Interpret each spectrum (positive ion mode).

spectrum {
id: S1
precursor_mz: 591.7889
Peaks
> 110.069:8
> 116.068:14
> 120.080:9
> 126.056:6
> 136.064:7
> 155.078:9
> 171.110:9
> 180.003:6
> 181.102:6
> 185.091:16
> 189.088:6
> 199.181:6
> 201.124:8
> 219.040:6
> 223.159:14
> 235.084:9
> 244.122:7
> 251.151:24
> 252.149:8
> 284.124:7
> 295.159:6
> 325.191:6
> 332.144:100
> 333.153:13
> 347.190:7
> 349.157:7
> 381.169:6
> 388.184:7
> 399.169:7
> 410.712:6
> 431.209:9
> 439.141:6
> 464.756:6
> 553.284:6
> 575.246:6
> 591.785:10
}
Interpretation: Low-mass fragments fit 120.080 C8H10N+, 116.068 C5H10NO2+. No formula scored well. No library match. Observed at 2.8 min.

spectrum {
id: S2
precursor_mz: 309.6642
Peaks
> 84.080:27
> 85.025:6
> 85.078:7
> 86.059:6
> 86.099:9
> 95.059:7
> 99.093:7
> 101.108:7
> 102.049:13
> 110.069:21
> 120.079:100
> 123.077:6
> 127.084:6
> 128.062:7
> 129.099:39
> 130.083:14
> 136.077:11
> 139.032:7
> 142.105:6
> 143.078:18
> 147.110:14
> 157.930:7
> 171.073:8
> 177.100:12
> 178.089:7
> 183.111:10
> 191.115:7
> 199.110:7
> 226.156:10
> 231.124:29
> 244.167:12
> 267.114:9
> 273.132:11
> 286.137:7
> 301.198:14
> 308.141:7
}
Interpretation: Low-mass fragments fit 86.059 C4H8NO+, 84.080 C5H10N+. No formula scored well. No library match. Observed at 2.8 min.

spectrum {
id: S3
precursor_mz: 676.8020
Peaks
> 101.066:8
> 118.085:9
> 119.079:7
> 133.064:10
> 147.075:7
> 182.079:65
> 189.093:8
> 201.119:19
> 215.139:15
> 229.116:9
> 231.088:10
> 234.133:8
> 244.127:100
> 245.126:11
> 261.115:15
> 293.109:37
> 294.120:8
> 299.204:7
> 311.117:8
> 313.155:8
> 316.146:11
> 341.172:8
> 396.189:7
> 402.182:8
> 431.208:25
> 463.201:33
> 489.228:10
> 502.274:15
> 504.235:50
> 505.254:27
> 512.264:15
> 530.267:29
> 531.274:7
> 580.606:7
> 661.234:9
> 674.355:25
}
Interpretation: Low-mass fragments fit 147.075 C5H11N2O3+, 119.079 C4H11N2O2+, 118.085 C5H12NO2+. No formula scored well. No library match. Observed at 3.0 min.

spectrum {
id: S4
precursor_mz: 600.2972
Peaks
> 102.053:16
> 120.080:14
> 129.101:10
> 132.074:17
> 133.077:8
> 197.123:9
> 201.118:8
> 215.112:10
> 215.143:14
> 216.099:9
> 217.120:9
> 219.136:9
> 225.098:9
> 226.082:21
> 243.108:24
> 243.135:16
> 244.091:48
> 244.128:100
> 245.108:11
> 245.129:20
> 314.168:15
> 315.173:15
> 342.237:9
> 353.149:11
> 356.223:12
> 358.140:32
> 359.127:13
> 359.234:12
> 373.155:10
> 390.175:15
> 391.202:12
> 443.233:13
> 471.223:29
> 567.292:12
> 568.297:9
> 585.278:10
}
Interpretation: Low-mass fragments fit 120.080 C8H10N+, 102.053 C4H8NO2+. No formula scored well. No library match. Observed at 3.4 min.

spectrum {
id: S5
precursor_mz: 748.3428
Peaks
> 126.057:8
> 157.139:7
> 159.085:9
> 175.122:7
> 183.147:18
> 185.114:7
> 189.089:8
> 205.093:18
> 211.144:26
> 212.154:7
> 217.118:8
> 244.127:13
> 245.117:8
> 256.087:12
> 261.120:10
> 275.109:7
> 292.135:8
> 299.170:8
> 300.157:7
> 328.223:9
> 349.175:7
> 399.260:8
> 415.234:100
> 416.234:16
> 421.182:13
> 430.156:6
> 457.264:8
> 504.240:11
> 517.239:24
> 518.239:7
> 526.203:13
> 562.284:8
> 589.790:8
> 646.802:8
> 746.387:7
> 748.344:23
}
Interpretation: No formula scored well. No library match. Observed at 3.6 min.

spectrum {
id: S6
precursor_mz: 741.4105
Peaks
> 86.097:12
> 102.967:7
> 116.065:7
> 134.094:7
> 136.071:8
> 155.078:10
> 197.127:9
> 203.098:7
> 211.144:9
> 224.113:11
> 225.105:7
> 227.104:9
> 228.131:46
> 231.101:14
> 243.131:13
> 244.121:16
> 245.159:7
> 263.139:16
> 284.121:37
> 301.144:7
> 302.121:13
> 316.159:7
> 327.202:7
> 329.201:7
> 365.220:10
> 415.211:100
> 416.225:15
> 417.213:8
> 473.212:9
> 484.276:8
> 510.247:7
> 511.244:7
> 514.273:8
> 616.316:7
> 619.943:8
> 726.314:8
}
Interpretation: Low-mass fragments fit 86.097 C5H12N+. No formula scored well. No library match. Observed at 3.7 min.

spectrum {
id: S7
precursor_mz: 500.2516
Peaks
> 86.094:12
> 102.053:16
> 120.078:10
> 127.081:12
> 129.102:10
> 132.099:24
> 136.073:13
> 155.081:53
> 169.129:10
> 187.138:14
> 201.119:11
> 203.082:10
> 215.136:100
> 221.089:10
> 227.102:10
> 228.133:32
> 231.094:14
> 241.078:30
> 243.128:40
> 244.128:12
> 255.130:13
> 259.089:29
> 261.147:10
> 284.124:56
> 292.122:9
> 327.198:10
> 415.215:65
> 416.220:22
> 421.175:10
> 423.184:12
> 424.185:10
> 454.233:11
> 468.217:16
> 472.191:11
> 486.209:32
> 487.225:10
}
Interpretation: Low-mass fragments fit 129.102 C6H13N2O+, 102.053 C4H8NO2+, 86.094 C5H12N+. No formula scored well. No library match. Observed at 3.7 min.

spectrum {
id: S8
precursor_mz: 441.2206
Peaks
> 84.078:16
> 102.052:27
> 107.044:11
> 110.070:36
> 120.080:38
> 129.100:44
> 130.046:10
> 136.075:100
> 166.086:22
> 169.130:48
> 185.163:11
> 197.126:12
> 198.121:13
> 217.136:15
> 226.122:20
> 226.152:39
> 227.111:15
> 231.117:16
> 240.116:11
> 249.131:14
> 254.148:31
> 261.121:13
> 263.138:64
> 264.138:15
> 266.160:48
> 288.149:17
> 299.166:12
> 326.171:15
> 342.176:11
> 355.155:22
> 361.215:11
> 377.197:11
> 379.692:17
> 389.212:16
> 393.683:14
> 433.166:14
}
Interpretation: Low-mass fragments fit 136.075 C8H10NO+, 120.080 C8H10N+. No formula scored well. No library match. Observed at 3.7 min.

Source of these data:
Sample origin: Mus musculus
Mass spectrometer: maXis
Preparation in this study: Fecal cultures exposed to bile acid conjugates, extracted, and analysed by LC-MS/MS on a Bruker maXis qTOF.
This injection: method: LC-MS maXis; dose: 50 uM; treatment: Gly-conjugated bile acid; material: fecal culture
Dataset: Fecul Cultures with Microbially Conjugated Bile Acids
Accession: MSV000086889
